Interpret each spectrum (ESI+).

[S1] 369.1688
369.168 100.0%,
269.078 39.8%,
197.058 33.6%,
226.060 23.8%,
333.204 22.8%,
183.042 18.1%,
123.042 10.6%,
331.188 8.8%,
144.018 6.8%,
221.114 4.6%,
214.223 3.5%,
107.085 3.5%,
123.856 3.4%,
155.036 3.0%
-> Tentative composition C20H26NaO5+. It comes off at 315 s.
Annotated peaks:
  107.085 C8H11+
  123.042 C5H8NaO2+
  144.018 C7H5NaO2+•
  183.042 C10H8NaO2+ loss of C10H18O3
  197.058 C11H10NaO2+ loss of C9H16O3
  226.060 C12H11NaO3+•
  269.078 C14H14NaO4+ loss of C6H12O
  369.168 precursor

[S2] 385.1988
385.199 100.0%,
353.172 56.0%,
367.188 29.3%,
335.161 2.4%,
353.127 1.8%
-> Tentative composition C21H30NaO5+. This scan alone may not settle the call. It comes off at 322 s.
Annotated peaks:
  353.172 C20H26NaO4+ loss of CH4O
  367.188 C21H28NaO4+ loss of H2O
  385.199 precursor

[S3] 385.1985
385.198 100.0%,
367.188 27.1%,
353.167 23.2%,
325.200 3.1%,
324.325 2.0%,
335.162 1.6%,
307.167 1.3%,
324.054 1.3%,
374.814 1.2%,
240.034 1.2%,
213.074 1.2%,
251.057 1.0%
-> Tentative composition C21H30NaO5+. This scan alone may not settle the call. It comes off at 327 s.
Annotated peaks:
  213.074 C8H14NaO5+ loss of C13H16
  307.167 C19H24NaO2+ loss of C2H6O3
  367.188 C21H28NaO4+ loss of H2O
  385.198 precursor

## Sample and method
Species: Stachytarpheta cayennensis
Acquired on: Q Exactive
Latitude and longitude as deposited: 21.64 N, 158.07 W
Extract: methanol-water (4:1)
Material: plant
Method: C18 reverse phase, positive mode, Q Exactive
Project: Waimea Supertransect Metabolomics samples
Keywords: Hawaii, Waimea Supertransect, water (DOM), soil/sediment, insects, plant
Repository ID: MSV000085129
